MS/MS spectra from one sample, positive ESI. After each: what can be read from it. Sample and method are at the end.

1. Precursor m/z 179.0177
picco 101.003 int. 100 C2H6NaOS+
picco 110.008 int. 22
picco 140.011 int. 18
picco 102.009 int. 10
picco 125.001 int. 9
picco 159.006 int. 9
picco 96.995 int. 8
picco 79.020 int. 8 C2H7OS+
picco 124.968 int. 7
picco 142.973 int. 5
picco 78.993 int. 4
Call: Tentative composition C4H12NaO2S2+. Elutes at 34 s.

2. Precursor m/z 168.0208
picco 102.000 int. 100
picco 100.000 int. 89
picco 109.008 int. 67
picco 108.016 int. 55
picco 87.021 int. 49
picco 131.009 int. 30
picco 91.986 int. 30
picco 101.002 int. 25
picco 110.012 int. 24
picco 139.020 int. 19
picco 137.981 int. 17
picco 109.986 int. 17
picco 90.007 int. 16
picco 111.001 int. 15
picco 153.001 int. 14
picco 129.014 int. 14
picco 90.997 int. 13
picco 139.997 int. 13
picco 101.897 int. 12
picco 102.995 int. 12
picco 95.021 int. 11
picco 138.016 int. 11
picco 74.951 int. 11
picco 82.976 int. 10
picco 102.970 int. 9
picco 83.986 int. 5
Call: Reads as magnesium adduct ion (MgC5H8N2OS+). Elutes at 35 s.

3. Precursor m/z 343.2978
picco 240.234 int. 100 C15H30NO+
picco 241.236 int. 17
picco 183.182 int. 11
picco 148.078 int. 6
picco 95.086 int. 6 C7H11+
picco 147.084 int. 5
picco 203.108 int. 5
picco 150.057 int. 5
picco 204.066 int. 5
picco 210.064 int. 5
picco 199.004 int. 5
picco 234.110 int. 4
picco 115.999 int. 4
picco 240.964 int. 4
picco 110.025 int. 4 C5H4NO2+
picco 165.166 int. 4
picco 171.002 int. 3
picco 323.041 int. 3
picco 192.091 int. 3
picco 284.066 int. 3
picco 260.103 int. 3
picco 232.200 int. 2
Call: Ion formula C19H39N2O3+; adduct and structure open. Class: Carboxylic acids and derivatives. A better scan would help confirm this. Elutes at 186 s.

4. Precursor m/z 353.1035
picco 353.104 int. 100 precursor
picco 281.081 int. 45 C17H13O4+
picco 309.075 int. 42 C18H13O5+
picco 266.056 int. 25
picco 310.086 int. 22
picco 338.081 int. 17
picco 267.062 int. 16
picco 295.059 int. 15 C17H11O5+
picco 294.054 int. 8
picco 280.034 int. 8
picco 307.095 int. 8 C19H15O4+
picco 278.057 int. 6
picco 282.081 int. 6
picco 265.053 int. 6
picco 263.074 int. 6
picco 325.102 int. 5
picco 292.063 int. 5
picco 253.083 int. 4 C16H13O3+
picco 239.071 int. 4 C15H11O3+
picco 277.093 int. 4
picco 250.055 int. 4
picco 238.052 int. 4
picco 264.084 int. 3
picco 246.070 int. 3
picco 251.071 int. 3 C16H11O3+
picco 280.089 int. 3
picco 249.055 int. 3 C16H9O3+
picco 278.988 int. 3
picco 248.090 int. 3
picco 337.068 int. 3 C19H13O6+
picco 253.048 int. 3 C15H9O4+
picco 265.976 int. 3
picco 242.059 int. 3
picco 293.082 int. 3 C18H13O4+
picco 237.031 int. 3
picco 255.067 int. 2 C15H11O4+
Call: Tentative composition C20H17O6+. Elutes at 207 s.
Candidates, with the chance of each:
3,6-dimethoxy-2-(4-methoxyphenyl)furo[2,3-h]chromen-4-one, COc1ccc(-c2oc3c(cc(OC)c4occc43)c(=O)c2OC)cc1 as [M+H]+: 0.06
COc1ccc(C=C2Oc3cc(OC(C)C(=O)O)ccc3C2=O)cc1OC as [M+H-H2O]+: 0.05
not listed: 0.89

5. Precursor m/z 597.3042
picco 337.273 int. 100 C21H37O3+
picco 338.278 int. 20
picco 155.011 int. 14 C3H8O5P+
picco 81.067 int. 8
picco 119.084 int. 6 C9H11+
picco 77.042 int. 4
picco 95.084 int. 4 C7H11+
picco 98.984 int. 4
picco 135.118 int. 4
picco 528.480 int. 3
picco 335.078 int. 3
picco 263.238 int. 3
picco 93.061 int. 3
picco 579.296 int. 3
picco 165.166 int. 3
picco 171.110 int. 3
picco 395.153 int. 3
picco 389.288 int. 3
picco 343.063 int. 3
picco 99.080 int. 3
picco 280.184 int. 3
picco 425.279 int. 2
picco 138.134 int. 2
picco 161.104 int. 2
picco 105.067 int. 2
picco 123.117 int. 2
picco 296.165 int. 2
picco 243.209 int. 2
picco 297.073 int. 2
picco 173.026 int. 2
picco 206.061 int. 2
picco 261.037 int. 2
picco 329.120 int. 2
picco 414.024 int. 2
picco 146.115 int. 2
picco 123.081 int. 2
Call: Tentatively the lipid LPI 18:2 (C27H49O12P, [M+H]+). A better scan would help confirm this. Elutes at 216 s.

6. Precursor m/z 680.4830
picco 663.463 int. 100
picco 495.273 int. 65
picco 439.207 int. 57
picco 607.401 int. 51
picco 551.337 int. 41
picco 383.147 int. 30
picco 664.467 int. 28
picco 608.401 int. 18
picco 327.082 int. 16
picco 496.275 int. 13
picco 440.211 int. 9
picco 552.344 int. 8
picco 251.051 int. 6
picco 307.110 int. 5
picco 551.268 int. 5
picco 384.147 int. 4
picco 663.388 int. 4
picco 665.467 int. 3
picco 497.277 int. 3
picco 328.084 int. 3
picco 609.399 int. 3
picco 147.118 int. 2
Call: Ion formula C42H67NO4P+; adduct and structure open. Elutes at 412 s.

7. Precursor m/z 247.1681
picco 124.087 int. 100 C6H10N3+
picco 148.090 int. 20
picco 125.088 int. 13
picco 189.113 int. 9 C10H13N4+
picco 83.059 int. 8 C4H7N2+
picco 71.927 int. 5
picco 125.057 int. 4
picco 165.115 int. 4
picco 165.081 int. 3
Call: Tentative composition C12H19N6+. Elutes at 469 s.

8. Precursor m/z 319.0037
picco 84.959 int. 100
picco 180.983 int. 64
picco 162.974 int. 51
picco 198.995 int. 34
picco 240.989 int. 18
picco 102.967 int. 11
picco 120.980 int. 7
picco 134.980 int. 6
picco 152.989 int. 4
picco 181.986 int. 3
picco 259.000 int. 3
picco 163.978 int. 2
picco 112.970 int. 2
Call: Reads as inorganic or metal-containing ion. Elutes at 480 s.

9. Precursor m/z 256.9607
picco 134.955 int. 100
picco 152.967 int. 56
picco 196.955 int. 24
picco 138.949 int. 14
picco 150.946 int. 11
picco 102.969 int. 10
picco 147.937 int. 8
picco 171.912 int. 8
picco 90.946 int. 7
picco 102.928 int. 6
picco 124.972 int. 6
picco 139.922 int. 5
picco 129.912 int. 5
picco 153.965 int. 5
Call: Reads as inorganic or metal-containing ion. A better scan would help confirm this. Elutes at 480 s.

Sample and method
Acquired on: Maxis II HD Bruker q-TOF
Study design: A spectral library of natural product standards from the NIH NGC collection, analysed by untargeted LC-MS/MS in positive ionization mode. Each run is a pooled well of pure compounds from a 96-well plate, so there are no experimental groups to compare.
Preparation in this study: Pooled pure compounds per plate column, analysed by LC-ESI-MS/MS on a Maxis II HD Bruker q-TOF in positive mode with one LC method.
Material: 8-hydroxy-3-methyl-1-oxo-3,4-dihydroisochromene-5-carboxylic acid
Run type: standard
Dataset: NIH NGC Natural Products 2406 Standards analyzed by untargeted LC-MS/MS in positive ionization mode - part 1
